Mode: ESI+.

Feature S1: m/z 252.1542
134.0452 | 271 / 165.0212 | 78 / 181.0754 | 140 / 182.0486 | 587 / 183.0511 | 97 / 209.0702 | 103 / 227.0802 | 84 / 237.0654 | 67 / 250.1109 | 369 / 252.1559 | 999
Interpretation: The ion is C12H23NNaO3+. Another ion of the same compound would help confirm this. Much of the strong signal is not assigned to this ion. RT 432 s.

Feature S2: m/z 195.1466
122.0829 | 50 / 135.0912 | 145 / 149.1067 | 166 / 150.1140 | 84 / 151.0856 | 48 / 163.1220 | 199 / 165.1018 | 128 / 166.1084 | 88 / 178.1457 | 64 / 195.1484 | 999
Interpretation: Best ion formula, uncertain: C11H19N2O+. (p = 0.59). RT 453 s.
Fragment ions: 122.0829 = C7H10N2+•; 135.0912 = C8H11N2+ (loss of C3H8O); 149.1067 = C9H13N2+ (loss of C2H6O); 150.1140 = C9H14N2+•; 151.0856 = C8H11N2O+ (loss of C3H8); 163.1220 = C10H15N2+ (loss of CH4O); 165.1018 = C9H13N2O+ (loss of C2H6); 178.1457 = C11H18N2+•; 195.1484 = C11H19N2O+ precursor

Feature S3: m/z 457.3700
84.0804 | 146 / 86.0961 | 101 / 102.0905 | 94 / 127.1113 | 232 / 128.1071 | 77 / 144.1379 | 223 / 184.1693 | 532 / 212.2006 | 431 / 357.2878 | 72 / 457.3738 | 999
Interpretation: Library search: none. Ranked ion formulas (unconfirmed): C24H49N4O4+ (score 0.59, explains 91%). Top candidate: [M+H]+ of C24H48N4O4. Assuming C24H49N4O4+: main product ions: 357.2878 C23H37N2O+, 212.2006 C13H26NO+, 184.1693 C11H22NO+, 144.1379 C8H18NO+, 128.1071 C7H14NO+, 127.1113 C8H15O+, 102.0905 C5H12NO+, 86.0961 C5H12N+, 84.0804 C5H10N+. RT 452 s.

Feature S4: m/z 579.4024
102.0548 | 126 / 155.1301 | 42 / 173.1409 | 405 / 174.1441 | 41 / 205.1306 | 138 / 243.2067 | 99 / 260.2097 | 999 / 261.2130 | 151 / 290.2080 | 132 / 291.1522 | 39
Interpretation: C26H55N6O8+; most likely C13H27N3O4 as [2M+H]+. No structure assigned. Another ion of the same compound would help confirm this. (p = 0.77). RT 424 s.
Fragment ions: 102.0548 = C4H8NO2+; 243.2067 = C13H27N2O2+

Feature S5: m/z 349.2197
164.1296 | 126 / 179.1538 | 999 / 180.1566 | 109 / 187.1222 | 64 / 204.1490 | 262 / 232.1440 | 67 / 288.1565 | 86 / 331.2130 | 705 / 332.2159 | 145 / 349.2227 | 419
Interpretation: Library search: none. Ranked ion formulas (unconfirmed): C18H29N4O3+ (score 0.82, explains 80%). Top candidate: [M+H]+ of C18H28N4O3. Assuming C18H29N4O3+: main product ions: 331.2130 C18H27N4O2+, 232.1440 C13H18N3O+, 204.1490 C12H18N3+, 187.1222 C12H15N2+, 179.1538 C11H19N2+. RT 419 s.

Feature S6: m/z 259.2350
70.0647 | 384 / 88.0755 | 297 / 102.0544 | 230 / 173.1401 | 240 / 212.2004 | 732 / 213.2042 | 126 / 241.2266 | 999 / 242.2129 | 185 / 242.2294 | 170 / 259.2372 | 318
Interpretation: C14H31N2O2+; most likely C14H30N2O2 as [M+H]+. No structure assigned. (p = 0.86). RT 433 s.
Fragment ions: 70.0647 = C4H8N+ (loss of C10H23NO2); 88.0755 = C4H10NO+ (loss of C10H21NO); 102.0544 = C4H8NO2+ (loss of C10H23N); 212.2004 = C13H26NO+ (loss of CH5NO); 241.2266 = C14H29N2O+ (loss of H2O); 259.2372 = C14H31N2O2+ precursor

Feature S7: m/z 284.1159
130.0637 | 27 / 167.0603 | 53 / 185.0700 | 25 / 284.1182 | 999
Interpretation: Best ion formula, uncertain: C19H14N3+. (p = 0.54). RT 417 s.
Fragment ions: 167.0603 = C11H7N2+ (loss of C8H7N); 284.1182 = C19H14N3+ precursor
Ranked candidates for C19H13N3 [M+H]+: Eudistomin U, c1ccc2c(-c3nccc4c3[nH]c3ccccc34)c[nH]c2c1: 37%; Marinoquinoline E, c1ccc2c(c1)nc(-c1c[nH]c3ccccc13)c1[nH]ccc12: 4%; not listed: 59%

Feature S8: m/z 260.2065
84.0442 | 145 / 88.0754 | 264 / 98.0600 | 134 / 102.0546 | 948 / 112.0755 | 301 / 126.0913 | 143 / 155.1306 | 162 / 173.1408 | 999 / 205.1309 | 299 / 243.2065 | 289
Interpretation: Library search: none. Formula: undetermined. RT 424 s.

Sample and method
Sample origin: Burkholderia
Acquired on: impact
Sample metadata: time: 48 h; medium: LB; genotype: wild type; strain: Burkholderia cenocepacia K56-2; extract: ethyl acetate
Project: Burkholderia trimethoprim LB
